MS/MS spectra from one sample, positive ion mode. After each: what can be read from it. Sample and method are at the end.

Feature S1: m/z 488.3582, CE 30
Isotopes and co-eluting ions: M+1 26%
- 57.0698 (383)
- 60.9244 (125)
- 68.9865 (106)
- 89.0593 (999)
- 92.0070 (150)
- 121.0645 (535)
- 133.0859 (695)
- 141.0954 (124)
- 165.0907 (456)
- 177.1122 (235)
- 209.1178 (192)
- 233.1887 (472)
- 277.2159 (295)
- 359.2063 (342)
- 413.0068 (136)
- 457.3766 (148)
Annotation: [M+NH4]+ of C26H46O7, probably CC(C)(C)CC(C)(C)c1ccc(OCCOCCOCCOCCOCCOCCO)cc1. Likely class: Benzene and substituted derivatives. Estimated probability 0.76. Retention time: 256 s.
Peaks: 57.0698 C4H9+ from *C(C)(C)C; 121.0645 C8H9O+; 165.0907 C10H13O2+; 233.1887 C16H25O+ from *CCOc1ccc(C(C)(C)CC(C)(C)C)cc1; 359.2063 C18H31O7+ from *c1ccc(OCCOCCOCCOCCOCCOCCO)cc1
Candidates for C26H46O7 [M+NH4]+, with the chance of each: CC(C)(C)CC(C)(C)c1ccc(OCCOCCOCCOCCOCCOCCO)cc1, p=0.76; other, p=0.24

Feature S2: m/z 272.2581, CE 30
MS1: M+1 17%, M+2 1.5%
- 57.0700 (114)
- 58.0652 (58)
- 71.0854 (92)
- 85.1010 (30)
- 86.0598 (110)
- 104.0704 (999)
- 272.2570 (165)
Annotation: Likely 2-(Dodecyldimethylammonio)acetate, CCCCCCCCCCCC[N+](C)(C)CC(=O)[O-] or a close isomer (C16H33NO2, [M+H]+). Estimated probability 0.81. Retention time: 450 s.
Peaks: 57.0700 C4H9+; 58.0652 C3H8N+; 71.0854 C5H11+; 86.0598 C4H8NO+ (C12H26O lost); 104.0704 C4H10NO2+ (C12H24 lost); 272.2570 precursor
Candidates for C16H33NO2 [M+H]+, with the chance of each: 2-(Dodecyldimethylammonio)acetate, CCCCCCCCCCCC[N+](C)(C)CC(=O)[O-], p=0.81; other, p=0.19

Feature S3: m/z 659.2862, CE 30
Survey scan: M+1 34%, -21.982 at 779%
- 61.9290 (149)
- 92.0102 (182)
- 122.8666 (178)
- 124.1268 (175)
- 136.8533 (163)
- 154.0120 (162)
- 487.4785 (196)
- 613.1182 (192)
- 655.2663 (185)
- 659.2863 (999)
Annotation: Tentative composition C33H50NaO8P2+. This ion alone may not settle the call. Retention time: 504 s.

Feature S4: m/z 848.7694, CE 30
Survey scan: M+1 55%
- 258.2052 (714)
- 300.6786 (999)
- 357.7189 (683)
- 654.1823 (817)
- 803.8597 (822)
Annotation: Tentative composition C53H102NO6+. Some main peaks are unassigned, so the spectrum may be mixed. Retention time: 632 s.

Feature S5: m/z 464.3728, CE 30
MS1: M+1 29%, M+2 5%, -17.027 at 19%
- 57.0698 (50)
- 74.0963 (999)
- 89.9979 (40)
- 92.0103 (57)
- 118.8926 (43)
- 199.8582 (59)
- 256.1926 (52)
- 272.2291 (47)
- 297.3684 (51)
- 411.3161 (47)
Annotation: Tentative composition C28H50NO4+. Estimated probability 0.67. Retention time: 761 s.
Peaks: 57.0698 C4H9+; 74.0963 C4H12N+

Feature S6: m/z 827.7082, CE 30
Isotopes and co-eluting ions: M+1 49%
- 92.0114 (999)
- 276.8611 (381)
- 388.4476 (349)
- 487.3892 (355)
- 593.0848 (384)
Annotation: Tentative composition C51H96NaO6+. This ion alone may not settle the call. Some main peaks are unassigned, so the spectrum may be mixed. Retention time: 822 s.

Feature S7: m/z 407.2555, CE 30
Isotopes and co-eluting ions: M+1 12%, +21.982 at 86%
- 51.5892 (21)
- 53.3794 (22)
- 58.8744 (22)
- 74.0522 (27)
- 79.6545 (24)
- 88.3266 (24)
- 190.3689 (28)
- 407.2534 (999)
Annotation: Tentative composition C30H32N+. The selected precursor is its M+1 isotope peak. Retention time: 832 s.

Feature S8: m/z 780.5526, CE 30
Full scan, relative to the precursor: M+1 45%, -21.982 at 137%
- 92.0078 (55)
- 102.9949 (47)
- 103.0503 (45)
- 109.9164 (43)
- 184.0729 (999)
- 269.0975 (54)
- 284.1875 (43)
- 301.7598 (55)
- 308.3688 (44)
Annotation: C44H79NO8P+; most likely C44H78NO8P as [M+H]+. No structure assigned. Likely class: Glycerophospholipids. Estimated probability 0.89. Retention time: 842 s.
Peaks: 184.0729 C5H15NO4P+

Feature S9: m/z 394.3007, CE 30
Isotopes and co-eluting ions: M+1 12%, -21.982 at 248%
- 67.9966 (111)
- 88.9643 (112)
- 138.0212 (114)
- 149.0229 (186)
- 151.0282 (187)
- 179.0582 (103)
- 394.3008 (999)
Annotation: The ion is C22H42NaO4+. The selected precursor is its M+1 isotope peak. Retention time: 891 s.

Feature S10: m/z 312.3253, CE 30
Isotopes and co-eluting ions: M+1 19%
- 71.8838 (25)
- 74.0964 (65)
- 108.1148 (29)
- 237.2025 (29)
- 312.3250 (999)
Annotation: Tentative composition C20H42NO+. Retention time: 944 s.

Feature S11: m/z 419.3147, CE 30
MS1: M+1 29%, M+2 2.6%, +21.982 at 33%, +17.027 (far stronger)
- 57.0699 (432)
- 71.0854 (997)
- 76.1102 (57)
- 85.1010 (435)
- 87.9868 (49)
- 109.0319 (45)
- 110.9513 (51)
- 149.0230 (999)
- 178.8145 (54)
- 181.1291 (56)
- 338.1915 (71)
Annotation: C26H43O4+; most likely C26H42O4 as [M+H]+. No structure assigned. Likely class: Benzene and substituted derivatives. Estimated probability 0.97. Retention time: 979 s.
Peaks: 57.0699 C4H9+; 71.0854 C5H11+; 85.1010 C6H13+; 149.0230 C8H5O3+
Candidates for C26H42O4 [M+H]+, with the chance of each: Diisononyl phthalate, CC(C)CCCCCCOC(=O)c1ccccc1C(=O)OCCCCCCC(C)C, p=0.30; Bis(3,5,5-trimethylhexyl) phthalate, CC(CCOC(=O)c1ccccc1C(=O)OCCC(C)CC(C)(C)C)CC(C)(C)C, p=0.05; bis(2,4-dimethylheptyl) benzene-1,2-dicarboxylate, CCCC(C)CC(C)COC(=O)c1ccccc1C(=O)OCC(C)CC(C)CCC, p=0.03; other, p=0.62

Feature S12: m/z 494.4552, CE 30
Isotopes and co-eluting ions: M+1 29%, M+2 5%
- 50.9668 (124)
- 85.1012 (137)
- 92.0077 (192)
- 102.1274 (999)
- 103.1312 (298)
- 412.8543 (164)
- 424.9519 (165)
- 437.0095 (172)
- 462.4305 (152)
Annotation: Ranked ion formulas (unconfirmed): C31H60NO3+ 0.52. Under C31H60NO3+: main product ions: 462.4305 C30H56NO2+, 102.1274 C6H16N+, 85.1012 C6H13+. Retention time: 998 s.

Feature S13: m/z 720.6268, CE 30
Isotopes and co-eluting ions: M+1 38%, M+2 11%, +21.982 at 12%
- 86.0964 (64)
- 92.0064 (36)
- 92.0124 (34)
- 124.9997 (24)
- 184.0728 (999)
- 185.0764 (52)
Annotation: Ranked ion formulas (unconfirmed): C41H87NO6P+ 0.55. Top candidate: [M+H]+ of C41H86NO6P. Under C41H87NO6P+: peaks explained: 184.0728 C5H15NO4P+, 86.0964 C5H12N+. Retention time: 1118 s.

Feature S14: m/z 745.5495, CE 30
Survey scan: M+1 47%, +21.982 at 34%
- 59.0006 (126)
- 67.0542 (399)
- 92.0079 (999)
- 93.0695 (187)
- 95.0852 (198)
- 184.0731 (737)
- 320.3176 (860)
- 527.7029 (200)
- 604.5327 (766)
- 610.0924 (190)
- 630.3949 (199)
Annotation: Fragments with one fitting formula: 95.0852 C7H11+, 93.0695 C7H9+, 67.0542 C5H7+. Retention time: 1120 s.

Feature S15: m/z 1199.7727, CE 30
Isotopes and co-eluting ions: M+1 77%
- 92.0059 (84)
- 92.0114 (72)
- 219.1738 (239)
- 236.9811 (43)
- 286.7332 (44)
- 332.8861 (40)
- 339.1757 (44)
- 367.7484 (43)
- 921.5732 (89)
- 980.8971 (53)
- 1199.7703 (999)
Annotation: [M+Na]+ of C73H108O12; best candidate, uncertain: Antioxidant 1010, CC(C)(C)c1cc(CCC(=O)OCC(COC(=O)CCc2cc(C(C)(C)C)c(O)c(C(C)(C)C)c2)(COC(=O)CCc2cc(C(C)(C)C)c(O)c(C(C)(C)C)c2)COC(=O)CCc2cc(C(C)(C)C)c(O)c(C(C)(C)C)c2)cc(C(C)(C)C)c1O. Retention time: 1121 s.

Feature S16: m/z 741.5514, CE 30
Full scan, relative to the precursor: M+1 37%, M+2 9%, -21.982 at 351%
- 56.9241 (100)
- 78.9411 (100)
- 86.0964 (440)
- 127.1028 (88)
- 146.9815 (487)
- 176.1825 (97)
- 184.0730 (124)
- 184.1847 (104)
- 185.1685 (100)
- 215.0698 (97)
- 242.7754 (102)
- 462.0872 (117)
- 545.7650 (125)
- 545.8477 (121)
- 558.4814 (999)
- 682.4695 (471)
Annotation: Tentative composition C39H79N2NaO7P+. This ion alone may not settle the call. Retention time: 1123 s.

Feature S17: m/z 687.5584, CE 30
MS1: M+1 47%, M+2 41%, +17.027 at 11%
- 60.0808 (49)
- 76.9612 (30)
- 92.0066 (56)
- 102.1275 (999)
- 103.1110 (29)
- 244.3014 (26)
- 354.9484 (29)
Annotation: Probably HexCer 33:1;O2, C39H75NO8, as [M+H]+. The selected precursor is its M+1 isotope peak. Estimated probability 0.78. Retention time: 1125 s.

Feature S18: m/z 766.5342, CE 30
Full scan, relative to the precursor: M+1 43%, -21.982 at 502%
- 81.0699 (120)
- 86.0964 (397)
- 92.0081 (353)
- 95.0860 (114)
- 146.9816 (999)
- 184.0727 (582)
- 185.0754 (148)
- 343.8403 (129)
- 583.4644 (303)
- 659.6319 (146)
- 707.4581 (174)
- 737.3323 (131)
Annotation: C41H78NNaO8P+; most likely C41H78NO8P as [M+Na]+. No structure assigned. Estimated probability 0.73. Retention time: 1127 s.
Peaks: 81.0699 C6H9+; 86.0964 C5H12N+; 95.0860 C7H11+; 146.9816 C2H5NaO4P+; 707.4581 C38H69NaO8P+ (C3H9N lost)

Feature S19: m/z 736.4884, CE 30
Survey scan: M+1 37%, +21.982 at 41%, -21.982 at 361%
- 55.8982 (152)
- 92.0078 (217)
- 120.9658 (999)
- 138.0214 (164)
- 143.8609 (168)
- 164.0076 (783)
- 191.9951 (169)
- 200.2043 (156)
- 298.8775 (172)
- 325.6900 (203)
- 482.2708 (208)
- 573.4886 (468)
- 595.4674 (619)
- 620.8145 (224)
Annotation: The ion is C39H72NNaO8P+. Retention time: 1127 s.

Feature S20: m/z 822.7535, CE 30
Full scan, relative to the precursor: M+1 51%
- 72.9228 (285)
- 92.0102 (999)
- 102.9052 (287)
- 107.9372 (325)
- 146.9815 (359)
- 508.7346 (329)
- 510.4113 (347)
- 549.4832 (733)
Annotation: C51H100NO6+; most likely C51H96O6 as [M+NH4]+. No structure assigned. Retention time: 1136 s.

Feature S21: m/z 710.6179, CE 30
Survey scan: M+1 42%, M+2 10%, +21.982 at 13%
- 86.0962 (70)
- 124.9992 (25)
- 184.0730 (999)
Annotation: Ranked ion formulas (unconfirmed): C43H85NO4P+ 0.18. Fragments with one fitting formula: 86.0962 C5H12N+. Retention time: 1138 s.

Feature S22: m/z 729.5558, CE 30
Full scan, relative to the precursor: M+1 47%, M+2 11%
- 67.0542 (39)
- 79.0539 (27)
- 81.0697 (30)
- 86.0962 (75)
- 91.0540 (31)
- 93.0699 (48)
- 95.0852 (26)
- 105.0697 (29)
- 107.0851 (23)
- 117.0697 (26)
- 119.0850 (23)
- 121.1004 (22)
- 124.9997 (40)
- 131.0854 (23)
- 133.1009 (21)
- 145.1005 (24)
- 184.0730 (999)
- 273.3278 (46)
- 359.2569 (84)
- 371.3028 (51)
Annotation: Ranked ion formulas (unconfirmed): C47H73N2O4+ 0.09. Fragments with one fitting formula: 86.0962 C5H12N+. Retention time: 1155 s.

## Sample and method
Species: Mus musculus
Acquired on: Thermo Q Exactive Orbitrap
Material: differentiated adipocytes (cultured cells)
Genotype: Bckdha knockout
Time: 96 h
Strain: 3T3-L1
Treatment: iso-FA 16:0[D7] tracer
Dose: 100 uM
Cobalamin: 500 nM
Data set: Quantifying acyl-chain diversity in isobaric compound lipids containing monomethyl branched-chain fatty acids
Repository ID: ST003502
